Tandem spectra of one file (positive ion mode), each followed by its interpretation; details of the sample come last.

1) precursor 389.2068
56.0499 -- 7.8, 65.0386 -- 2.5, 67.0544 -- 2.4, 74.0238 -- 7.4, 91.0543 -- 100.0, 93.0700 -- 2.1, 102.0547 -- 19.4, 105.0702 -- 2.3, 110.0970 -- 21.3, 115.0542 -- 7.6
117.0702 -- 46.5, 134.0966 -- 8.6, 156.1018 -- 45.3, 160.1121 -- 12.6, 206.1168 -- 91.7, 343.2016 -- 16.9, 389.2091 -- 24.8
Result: Fragments with one fitting formula: 160.1121 C11H14N+, 156.1018 C8H14NO2+, 134.0966 C9H12N+, 117.0702 C9H9+, 115.0542 C9H7+, 110.0970 C7H12N+, 102.0547 C4H8NO2+, 91.0543 C7H7+, 74.0238 C2H4NO2+, 56.0499 C3H6N+. No confident formula. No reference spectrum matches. tR 268 s.

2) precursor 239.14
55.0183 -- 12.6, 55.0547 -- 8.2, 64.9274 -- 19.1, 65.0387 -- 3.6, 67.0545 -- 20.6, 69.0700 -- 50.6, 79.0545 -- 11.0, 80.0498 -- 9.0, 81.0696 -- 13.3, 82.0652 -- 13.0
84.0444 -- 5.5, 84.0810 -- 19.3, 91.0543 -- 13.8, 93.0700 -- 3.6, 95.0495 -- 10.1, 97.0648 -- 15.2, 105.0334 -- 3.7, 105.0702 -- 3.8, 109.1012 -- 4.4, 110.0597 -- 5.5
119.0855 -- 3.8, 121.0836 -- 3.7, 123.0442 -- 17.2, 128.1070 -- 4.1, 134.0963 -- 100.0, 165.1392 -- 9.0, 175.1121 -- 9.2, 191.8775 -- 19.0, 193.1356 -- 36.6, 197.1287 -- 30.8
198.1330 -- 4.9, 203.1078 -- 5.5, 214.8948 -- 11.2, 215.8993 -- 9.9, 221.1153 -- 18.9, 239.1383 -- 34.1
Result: Fragments with one fitting formula: 165.1392 C10H17N2+, 134.0963 C9H12N+, 123.0442 C7H7O2+, 110.0597 C6H8NO+, 97.0648 C6H9O+, 95.0495 C6H7O+, 91.0543 C7H7+, 84.0810 C5H10N+, 84.0444 C4H6NO+, 82.0652 C5H8N+, 81.0696 C6H9+, 80.0498 C5H6N+, 79.0545 C6H7+, 69.0700 C5H9+, 67.0545 C5H7+, 55.0547 C4H7+, 55.0183 C3H3O+. No confident formula. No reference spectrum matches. tR 269 s.

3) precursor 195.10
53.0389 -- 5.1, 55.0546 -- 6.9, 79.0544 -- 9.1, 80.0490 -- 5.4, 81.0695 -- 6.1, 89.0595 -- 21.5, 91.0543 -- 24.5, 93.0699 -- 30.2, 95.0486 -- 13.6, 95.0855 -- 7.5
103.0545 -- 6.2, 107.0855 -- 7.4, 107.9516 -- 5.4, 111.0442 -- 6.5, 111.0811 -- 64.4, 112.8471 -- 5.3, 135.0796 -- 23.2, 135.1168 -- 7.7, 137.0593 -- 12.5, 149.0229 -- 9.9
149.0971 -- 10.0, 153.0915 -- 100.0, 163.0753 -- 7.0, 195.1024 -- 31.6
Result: Fragments with one fitting formula: 153.0915 C9H13O2+, 135.1168 C10H15+, 111.0442 C6H7O2+, 107.0855 C8H11+, 103.0545 C8H7+, 95.0855 C7H11+, 93.0699 C7H9+, 91.0543 C7H7+, 89.0595 C4H9O2+, 81.0695 C6H9+, 79.0544 C6H7+, 55.0546 C4H7+, 53.0389 C4H5+. No confident formula. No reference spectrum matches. tR 266 s.

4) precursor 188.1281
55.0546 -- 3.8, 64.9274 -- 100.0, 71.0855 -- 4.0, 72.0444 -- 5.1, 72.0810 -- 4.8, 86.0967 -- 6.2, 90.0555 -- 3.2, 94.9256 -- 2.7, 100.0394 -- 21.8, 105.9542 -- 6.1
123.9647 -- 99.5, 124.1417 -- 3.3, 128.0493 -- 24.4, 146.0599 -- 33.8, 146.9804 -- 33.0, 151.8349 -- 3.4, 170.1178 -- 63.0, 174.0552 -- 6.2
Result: Fragments with one fitting formula: 170.1178 C9H16NO2+, 100.0394 C4H6NO2+, 86.0967 C5H12N+, 72.0444 C3H6NO+. No confident formula. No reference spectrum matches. tR 267 s.

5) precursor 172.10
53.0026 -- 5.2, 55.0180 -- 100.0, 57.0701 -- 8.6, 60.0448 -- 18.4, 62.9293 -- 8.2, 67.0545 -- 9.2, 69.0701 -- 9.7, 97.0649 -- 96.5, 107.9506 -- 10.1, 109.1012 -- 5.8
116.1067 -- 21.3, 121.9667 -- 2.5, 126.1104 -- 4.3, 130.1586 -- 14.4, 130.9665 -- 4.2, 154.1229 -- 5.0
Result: Fragments with one fitting formula: 109.1012 C8H13+. No confident formula. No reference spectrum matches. tR 268 s.

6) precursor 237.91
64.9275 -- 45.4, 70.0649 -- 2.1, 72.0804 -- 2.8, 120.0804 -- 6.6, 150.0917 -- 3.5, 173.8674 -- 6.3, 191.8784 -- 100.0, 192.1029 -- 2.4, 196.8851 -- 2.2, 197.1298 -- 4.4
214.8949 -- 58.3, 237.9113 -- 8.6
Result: Reads as inorganic or metal-containing ion. tR 269 s.

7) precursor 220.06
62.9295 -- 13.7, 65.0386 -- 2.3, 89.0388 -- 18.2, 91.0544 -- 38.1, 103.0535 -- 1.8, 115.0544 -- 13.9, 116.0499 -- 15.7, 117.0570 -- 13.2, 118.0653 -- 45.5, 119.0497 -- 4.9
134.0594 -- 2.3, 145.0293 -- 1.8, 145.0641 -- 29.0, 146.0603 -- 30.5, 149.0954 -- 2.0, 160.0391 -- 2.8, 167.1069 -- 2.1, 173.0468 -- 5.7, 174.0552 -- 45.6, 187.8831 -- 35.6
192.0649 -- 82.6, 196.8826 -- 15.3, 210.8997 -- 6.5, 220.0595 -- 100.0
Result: Fragments with one fitting formula: 118.0653 C8H8N+, 116.0499 C8H6N+, 115.0544 C9H7+, 91.0544 C7H7+, 89.0388 C7H5+. No confident formula. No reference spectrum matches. tR 267 s.

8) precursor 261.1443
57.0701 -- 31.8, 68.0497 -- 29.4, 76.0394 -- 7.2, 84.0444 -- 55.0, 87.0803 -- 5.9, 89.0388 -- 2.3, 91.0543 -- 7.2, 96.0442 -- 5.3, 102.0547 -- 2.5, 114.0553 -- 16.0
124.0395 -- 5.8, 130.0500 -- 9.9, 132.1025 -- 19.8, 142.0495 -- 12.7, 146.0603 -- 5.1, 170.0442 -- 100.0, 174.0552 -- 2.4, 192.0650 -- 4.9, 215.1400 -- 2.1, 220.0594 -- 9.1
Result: Fragments with one fitting formula: 142.0495 C6H8NO3+, 130.0500 C5H8NO3+, 114.0553 C5H8NO2+, 96.0442 C5H6NO+, 91.0543 C7H7+, 87.0803 C5H11O+, 84.0444 C4H6NO+, 76.0394 C2H6NO2+, 68.0497 C4H6N+, 57.0701 C4H9+. No confident formula. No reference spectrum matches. tR 268 s.

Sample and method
Organism: Homo sapiens
Mass spectrometer: Q Exactive
Preparation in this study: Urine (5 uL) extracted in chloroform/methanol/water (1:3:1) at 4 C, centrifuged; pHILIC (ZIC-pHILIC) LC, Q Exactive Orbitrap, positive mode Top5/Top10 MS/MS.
Run details: material: urine; extract: chloroform/methanol/water (1:3:1); method: pHILIC, Q Exactive, positive mode MS/MS; clinical group: resistant hypertension patients; smoking: NonSmoker
Data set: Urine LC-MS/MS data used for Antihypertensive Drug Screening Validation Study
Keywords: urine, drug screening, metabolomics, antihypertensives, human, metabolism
